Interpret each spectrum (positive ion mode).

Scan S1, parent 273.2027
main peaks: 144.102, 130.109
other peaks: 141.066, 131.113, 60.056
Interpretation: No confident match or formula. Observed at 0.3 min.

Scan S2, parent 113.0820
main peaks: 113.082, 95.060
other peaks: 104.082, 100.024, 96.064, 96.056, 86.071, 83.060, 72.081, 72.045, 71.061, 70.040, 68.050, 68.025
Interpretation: Ion C4H9N4+, likely [M+H]+ of C4H8N4; structure open. Observed at 0.3 min.

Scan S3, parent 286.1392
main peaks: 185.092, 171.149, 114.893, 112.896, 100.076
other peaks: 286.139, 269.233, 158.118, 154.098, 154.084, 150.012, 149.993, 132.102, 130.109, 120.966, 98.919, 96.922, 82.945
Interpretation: Ion formula probably C12H20N3O5+. Estimated probability 0.53. Observed at 0.3 min.
Annotated peaks: 100.076: C5H10NO+ loss of C7H10N2O4 | 132.102: C6H14NO2+ loss of C6H6N2O3 | 154.098: C7H12N3O+ loss of C5H8O4 | 158.118: C8H16NO2+ loss of C4H4N2O3 | 171.149: C9H19N2O+ loss of C3HNO4 | 185.092: C8H13N2O3+ loss of C4H7NO2 | 286.139: C12H20N3O5+ (precursor)

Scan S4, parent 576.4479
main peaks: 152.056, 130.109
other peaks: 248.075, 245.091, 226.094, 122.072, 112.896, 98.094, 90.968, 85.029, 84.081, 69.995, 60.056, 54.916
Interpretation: Low-mass fragments fit 85.029 C4H5O2+, 84.081 C5H10N+. Observed at 0.3 min.

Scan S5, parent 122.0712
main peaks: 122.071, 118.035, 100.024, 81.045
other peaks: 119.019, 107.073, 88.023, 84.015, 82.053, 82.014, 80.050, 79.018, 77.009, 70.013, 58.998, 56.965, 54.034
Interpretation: The ion is C6H8N3+. May be an in-source fragment. Some main peaks are unassigned, so the spectrum may be mixed. Observed at 0.3 min.

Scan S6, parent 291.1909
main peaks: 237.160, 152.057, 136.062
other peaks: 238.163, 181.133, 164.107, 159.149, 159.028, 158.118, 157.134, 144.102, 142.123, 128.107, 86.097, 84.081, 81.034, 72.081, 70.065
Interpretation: Ion formula probably C13H27N2O5+. This ion alone may not settle the call. Estimated probability 0.53. Observed at 0.4 min.
Annotated peaks: 70.065: C4H8N+ | 72.081: C4H10N+ | 81.034: C5H5O+ | 84.081: C5H10N+ | 86.097: C5H12N+ | 142.123: C8H16NO+ loss of C5H11NO4 | 144.102: C7H14NO2+ loss of C6H13NO3 | 157.134: C8H17N2O+ loss of C5H10O4 | 159.028: C6H7O5+ loss of C7H20N2 | 159.149: C8H19N2O+ loss of C5H8O4 | 164.107: C10H14NO+ loss of C3H13NO4 | 237.160: C13H21N2O2+ loss of 3 H2O

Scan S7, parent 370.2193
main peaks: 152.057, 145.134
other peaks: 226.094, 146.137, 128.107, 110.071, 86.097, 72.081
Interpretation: Low-mass fragments fit 145.134 C7H17N2O+, 128.107 C7H14NO+, 86.097 C5H12N+. Observed at 0.4 min.

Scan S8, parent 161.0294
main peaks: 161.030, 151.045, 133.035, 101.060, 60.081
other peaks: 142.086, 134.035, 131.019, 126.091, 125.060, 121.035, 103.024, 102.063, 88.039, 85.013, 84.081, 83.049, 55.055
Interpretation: Probably not a sample metabolite as such: magnesium adduct ion, MgC4H9O5+. Estimated probability 0.94. Observed at 0.3 min.

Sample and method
Source: Homo sapiens
Mass spectrometer: Q Exactive
Preparation in this study: Fecal samples (200 mg in 1 ml) extracted and analysed by C18 reversed-phase UHPLC on a Thermo Q Exactive in positive mode.
Method: C18 RP UHPLC positive, Q Exactive
Treatment: stored dry (no buffer)
Material: stool
Project: Neurogerm Core buffer-stored samples.
Keywords: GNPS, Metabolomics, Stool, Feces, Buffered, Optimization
